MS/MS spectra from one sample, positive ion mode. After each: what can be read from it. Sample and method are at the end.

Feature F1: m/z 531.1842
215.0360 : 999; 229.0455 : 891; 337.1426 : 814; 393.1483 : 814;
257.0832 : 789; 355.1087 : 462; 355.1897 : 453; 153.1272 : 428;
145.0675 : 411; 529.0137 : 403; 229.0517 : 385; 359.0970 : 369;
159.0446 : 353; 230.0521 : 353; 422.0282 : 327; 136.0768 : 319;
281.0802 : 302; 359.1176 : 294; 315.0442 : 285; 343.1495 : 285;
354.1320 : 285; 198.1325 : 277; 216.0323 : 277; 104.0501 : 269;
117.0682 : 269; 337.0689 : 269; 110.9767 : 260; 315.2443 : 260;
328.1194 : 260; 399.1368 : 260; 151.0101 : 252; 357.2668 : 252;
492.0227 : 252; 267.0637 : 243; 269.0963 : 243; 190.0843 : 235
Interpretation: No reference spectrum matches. Formula: undetermined. Fragments with one fitting formula: 136.0768 C8H10NO+, 104.0501 C7H6N+. Often a marker: 136.0768 (tyrosine immonium); isomers are possible. Observed at 5.6 min. CE 15.

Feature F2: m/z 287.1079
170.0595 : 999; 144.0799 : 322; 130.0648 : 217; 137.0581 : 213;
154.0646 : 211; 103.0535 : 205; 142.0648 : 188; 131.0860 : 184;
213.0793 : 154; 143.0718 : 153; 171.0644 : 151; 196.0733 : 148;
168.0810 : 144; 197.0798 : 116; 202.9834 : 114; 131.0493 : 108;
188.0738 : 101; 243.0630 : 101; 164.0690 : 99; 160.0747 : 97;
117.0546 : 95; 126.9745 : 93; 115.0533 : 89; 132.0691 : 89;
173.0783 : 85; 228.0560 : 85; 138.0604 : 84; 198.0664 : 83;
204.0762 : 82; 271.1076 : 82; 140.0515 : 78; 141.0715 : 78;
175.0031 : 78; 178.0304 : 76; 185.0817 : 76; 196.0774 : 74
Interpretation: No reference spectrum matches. Formula: undetermined. Fragments with one fitting formula: 131.0860 C10H11+, 117.0546 C5H9O3+. Observed at 2.7 min. CE 15.

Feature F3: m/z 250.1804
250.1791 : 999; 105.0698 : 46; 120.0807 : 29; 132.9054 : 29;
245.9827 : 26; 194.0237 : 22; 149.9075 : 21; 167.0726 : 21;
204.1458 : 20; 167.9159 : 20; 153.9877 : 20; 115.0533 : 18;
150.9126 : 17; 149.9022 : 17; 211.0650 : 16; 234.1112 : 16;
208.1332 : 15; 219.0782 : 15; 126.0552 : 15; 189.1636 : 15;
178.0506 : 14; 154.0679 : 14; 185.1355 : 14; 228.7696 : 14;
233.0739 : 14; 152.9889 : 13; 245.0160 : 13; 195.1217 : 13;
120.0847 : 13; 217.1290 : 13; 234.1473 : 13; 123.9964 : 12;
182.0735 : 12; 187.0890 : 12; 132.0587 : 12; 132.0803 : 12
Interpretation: Best ion formula, uncertain: C15H24NO2+. Observed at 2.9 min. CE 15.

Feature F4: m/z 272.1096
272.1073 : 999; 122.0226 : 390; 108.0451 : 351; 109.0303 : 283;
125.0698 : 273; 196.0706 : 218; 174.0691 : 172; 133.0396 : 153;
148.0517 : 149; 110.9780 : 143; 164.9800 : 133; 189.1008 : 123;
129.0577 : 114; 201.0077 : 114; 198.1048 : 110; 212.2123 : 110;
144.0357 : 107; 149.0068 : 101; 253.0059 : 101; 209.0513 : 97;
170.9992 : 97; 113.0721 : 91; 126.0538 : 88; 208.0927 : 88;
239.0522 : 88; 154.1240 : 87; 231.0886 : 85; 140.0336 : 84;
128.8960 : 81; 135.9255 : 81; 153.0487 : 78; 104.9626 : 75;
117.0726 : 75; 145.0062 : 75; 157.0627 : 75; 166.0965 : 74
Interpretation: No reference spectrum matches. Formula: undetermined. Mass differences fit CH2O2 + H2O to 208.0927. Fragments with one fitting formula: 154.1240 C9H16NO+, 113.0721 C5H9N2O+. Observed at 1.2 min. CE 15.

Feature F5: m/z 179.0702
105.0332 : 999 (C7H5O+ (C3H6O2 lost)); 162.0552 : 194; 106.0387 : 151; 164.0466 : 123;
144.0777 : 117; 164.0525 : 99; 122.0835 : 89; 136.0499 : 86;
138.0584 : 83; 148.0424 : 77; 162.1097 : 71; 108.0676 : 68;
137.0373 : 62; 135.0675 : 59; 148.0187 : 59; 152.0630 : 59;
153.0542 : 58 (C8H9O3+ (C2H2 lost)); 104.0600 : 55; 121.0738 : 55; 132.0679 : 55;
107.0629 : 52; 118.0375 : 52; 103.0526 : 49; 116.0519 : 46;
117.0583 : 46; 136.0872 : 46; 154.1630 : 46
Interpretation: Best ion formula, uncertain: C10H11O3+. (p = 0.73). Observed at 2.3 min. CE 15.
Ranked candidates for C10H10O3 [M+H]+: Ethyl benzoylformate, CCOC(=O)C(=O)c1ccccc1: 0.07; Methyl 4-acetylbenzoate, COC(=O)c1ccc(C(C)=O)cc1: 0.03; not listed: 0.90

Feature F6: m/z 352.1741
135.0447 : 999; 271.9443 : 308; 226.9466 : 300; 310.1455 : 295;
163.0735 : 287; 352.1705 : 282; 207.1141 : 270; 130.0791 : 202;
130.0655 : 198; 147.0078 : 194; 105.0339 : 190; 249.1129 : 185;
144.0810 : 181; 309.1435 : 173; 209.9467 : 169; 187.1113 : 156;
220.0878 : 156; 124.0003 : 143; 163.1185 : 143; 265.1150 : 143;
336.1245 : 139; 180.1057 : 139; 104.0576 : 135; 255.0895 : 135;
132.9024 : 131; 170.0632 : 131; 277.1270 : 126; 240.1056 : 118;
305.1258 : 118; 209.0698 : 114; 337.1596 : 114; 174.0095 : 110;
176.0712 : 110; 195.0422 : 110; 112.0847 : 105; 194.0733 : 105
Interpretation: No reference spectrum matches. Formula: undetermined. Fragments with one fitting formula: 144.0810 C10H10N+, 130.0655 C9H8N+. Often a marker: 130.0655 (indole methylene); isomers are possible. Observed at 4.0 min. CE 15.

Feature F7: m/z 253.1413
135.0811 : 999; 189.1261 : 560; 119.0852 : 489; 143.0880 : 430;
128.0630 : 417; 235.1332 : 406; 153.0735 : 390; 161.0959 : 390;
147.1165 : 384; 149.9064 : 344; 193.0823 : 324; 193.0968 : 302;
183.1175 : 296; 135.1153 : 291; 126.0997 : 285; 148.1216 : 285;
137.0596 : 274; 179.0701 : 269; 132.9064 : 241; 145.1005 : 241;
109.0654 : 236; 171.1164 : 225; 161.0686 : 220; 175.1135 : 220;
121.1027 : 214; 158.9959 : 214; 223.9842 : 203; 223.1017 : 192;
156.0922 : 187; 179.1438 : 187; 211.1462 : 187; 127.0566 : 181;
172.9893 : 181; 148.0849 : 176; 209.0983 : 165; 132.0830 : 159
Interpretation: Best ion formula, uncertain: C14H21O4+. This scan alone may not settle the call. Observed at 4.5 min. CE 15.

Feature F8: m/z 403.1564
227.1252 : 999 (C10H20NaO4+); 403.1562 : 293 (C16H28NaO10+ (precursor)); 228.1291 : 169; 229.1030 : 80 (C9H18NaO5+);
231.0647 : 70 (C13H11O4+); 228.1024 : 64; 149.0596 : 57 (C9H9O2+); 230.1152 : 56;
211.0866 : 55; 103.0530 : 46; 231.0582 : 41; 228.0628 : 41;
133.0750 : 41; 146.0631 : 37; 147.0456 : 34; 135.0920 : 32;
226.1259 : 30; 137.0589 : 30; 121.0637 : 28; 181.0895 : 27;
117.0700 : 27; 231.1505 : 26; 130.0879 : 25; 105.0696 : 24;
185.1327 : 23; 131.0502 : 23; 123.0077 : 22; 209.1292 : 20;
150.0918 : 20; 181.0827 : 19; 153.0164 : 19; 164.0955 : 18;
234.0761 : 18; 159.0560 : 18; 211.0615 : 18; 227.0888 : 18
Interpretation: Best ion formula, uncertain: C16H28NaO10+. Another ion of the same compound would help confirm this. (p = 0.77). Observed at 2.1 min. CE 15.

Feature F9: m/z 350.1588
159.0444 : 999 (C10H7O2+); 131.0491 : 691 (C9H7O+); 189.0528 : 569; 103.0533 : 511 (C8H7+);
175.0049 : 246; 206.0564 : 208; 181.0662 : 192 (C13H9O+); 282.1064 : 177;
132.0540 : 165; 135.0805 : 162 (C9H11O+); 179.0033 : 162; 203.0713 : 162 (C12H11O3+);
105.0681 : 158; 190.0591 : 158; 336.1067 : 158; 119.0844 : 150 (C9H11+);
350.1631 : 150 (C18H24NO6+ (precursor)); 110.9760 : 149; 213.0869 : 146; 143.0854 : 142 (C11H11+);
144.1032 : 142 (C7H14NO2+); 182.9990 : 142; 142.9390 : 142; 305.0490 : 138;
301.3182 : 135; 215.0255 : 131; 249.0530 : 131; 173.9962 : 127;
192.0105 : 127; 237.0787 : 127; 244.9408 : 123; 124.9914 : 115;
129.0556 : 115 (C6H9O3+); 189.9722 : 115; 198.0892 : 115; 171.8608 : 112
Interpretation: Best ion formula, uncertain: C18H24NO6+. (p = 0.83). Observed at 3.9 min. CE 15.

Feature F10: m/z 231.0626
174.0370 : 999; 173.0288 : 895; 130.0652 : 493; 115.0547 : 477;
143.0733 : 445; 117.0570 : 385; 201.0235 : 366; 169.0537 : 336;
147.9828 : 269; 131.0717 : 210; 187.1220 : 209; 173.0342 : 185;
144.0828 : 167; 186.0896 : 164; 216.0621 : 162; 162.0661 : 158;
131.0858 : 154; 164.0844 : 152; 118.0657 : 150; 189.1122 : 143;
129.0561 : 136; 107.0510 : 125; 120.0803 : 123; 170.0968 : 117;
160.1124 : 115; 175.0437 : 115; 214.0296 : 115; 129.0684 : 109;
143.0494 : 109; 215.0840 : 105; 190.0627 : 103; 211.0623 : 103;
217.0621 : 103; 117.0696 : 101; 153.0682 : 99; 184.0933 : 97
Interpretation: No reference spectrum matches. Formula: undetermined. Fragments with one fitting formula: 131.0858 C10H11+, 115.0547 C9H7+. Observed at 2.2 min. CE 15.

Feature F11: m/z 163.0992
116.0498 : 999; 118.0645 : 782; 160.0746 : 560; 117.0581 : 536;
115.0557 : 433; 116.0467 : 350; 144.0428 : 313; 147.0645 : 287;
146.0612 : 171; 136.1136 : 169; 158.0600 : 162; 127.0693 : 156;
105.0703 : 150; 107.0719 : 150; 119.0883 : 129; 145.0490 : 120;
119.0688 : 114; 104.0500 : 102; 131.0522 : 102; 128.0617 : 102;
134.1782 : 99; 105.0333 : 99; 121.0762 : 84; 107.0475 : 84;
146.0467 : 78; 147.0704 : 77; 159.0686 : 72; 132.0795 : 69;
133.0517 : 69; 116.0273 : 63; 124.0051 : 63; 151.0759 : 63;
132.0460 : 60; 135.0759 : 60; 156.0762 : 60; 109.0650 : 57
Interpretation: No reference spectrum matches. Formula: undetermined. Mass differences fit H2O + NH3 to 128.0617, C2H6O to 117.0581. Fragments with one fitting formula: 116.0498 C8H6N+, 105.0703 C8H9+, 104.0500 C7H6N+. Observed at 2.5 min. CE 15.

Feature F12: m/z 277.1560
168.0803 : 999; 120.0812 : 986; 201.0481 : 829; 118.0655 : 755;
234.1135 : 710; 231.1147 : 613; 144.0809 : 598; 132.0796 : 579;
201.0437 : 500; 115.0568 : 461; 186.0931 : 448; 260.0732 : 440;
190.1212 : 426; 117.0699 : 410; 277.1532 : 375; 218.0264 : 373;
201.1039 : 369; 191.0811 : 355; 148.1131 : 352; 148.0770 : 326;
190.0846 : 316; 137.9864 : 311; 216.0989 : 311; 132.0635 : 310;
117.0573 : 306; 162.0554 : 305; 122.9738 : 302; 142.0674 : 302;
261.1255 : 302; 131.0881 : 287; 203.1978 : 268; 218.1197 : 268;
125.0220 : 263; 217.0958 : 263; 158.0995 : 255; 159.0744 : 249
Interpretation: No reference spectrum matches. Formula: undetermined. Mass differences fit C2H6O to 231.1147, C3H9NO2 to 186.0931, C5H7NO3 to 148.1131. Fragments with one fitting formula: 148.1131 C10H14N+, 144.0809 C10H10N+, 120.0812 C8H10N+, 118.0655 C8H8N+, 117.0699 C9H9+. Often a marker: 120.0812 (phenylalanine immonium); isomers are possible. Observed at 2.1 min. CE 15.

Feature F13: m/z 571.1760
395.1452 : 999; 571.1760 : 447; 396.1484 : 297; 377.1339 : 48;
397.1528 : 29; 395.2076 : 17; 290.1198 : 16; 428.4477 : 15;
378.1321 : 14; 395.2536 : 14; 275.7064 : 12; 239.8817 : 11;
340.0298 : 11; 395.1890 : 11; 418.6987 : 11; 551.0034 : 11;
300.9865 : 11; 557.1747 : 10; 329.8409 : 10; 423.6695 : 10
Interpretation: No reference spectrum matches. Formula candidates: C24H31N2O14+ 0.23. Mass differences fit C6H8O6 to 395.1452. Observed at 5.6 min. CE 15.

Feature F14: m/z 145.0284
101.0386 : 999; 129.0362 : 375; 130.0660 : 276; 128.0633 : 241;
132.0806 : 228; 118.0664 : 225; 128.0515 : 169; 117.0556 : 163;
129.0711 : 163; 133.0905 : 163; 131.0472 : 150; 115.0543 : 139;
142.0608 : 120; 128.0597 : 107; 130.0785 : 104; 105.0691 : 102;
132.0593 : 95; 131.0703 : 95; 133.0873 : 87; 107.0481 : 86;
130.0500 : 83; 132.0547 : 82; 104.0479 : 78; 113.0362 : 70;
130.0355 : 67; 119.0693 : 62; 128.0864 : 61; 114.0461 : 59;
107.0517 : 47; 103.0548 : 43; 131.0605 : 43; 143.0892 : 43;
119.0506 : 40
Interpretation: Best ion formula, uncertain: C9H5O2+. May be an in-source fragment. Some main peaks are unassigned, so the spectrum may be mixed. Observed at 2.4 min. CE 15.

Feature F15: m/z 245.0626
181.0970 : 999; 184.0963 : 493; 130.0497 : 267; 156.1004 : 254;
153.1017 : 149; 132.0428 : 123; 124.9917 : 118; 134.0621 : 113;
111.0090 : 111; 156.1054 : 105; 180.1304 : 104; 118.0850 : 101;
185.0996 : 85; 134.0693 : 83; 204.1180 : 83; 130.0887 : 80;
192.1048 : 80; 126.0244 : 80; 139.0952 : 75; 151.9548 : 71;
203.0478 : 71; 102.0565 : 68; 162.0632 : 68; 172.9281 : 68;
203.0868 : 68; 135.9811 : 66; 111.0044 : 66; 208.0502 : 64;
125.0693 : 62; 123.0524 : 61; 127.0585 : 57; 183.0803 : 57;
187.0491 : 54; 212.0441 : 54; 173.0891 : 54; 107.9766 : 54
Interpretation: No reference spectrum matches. Formula: undetermined. Fragments with one fitting formula: 102.0565 C4H8NO2+. Observed at 1.1 min. CE 15.

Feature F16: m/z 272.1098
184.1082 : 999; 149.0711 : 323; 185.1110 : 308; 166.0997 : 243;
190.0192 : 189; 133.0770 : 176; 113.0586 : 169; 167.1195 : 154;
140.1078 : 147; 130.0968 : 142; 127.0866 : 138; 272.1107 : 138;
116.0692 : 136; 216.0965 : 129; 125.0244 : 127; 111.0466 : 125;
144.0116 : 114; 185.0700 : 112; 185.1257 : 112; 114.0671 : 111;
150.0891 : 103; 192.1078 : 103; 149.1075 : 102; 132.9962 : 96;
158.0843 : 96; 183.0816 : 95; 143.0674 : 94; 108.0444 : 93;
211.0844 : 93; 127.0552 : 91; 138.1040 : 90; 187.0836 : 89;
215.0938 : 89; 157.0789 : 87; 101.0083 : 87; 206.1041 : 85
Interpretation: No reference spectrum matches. Formula: undetermined. Fragments with one fitting formula: 167.1195 C9H15N2O+, 127.0552 C10H7+. Observed at 1.8 min. CE 15.

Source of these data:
Mass spectrometer: Waters SYNAPT G2-S
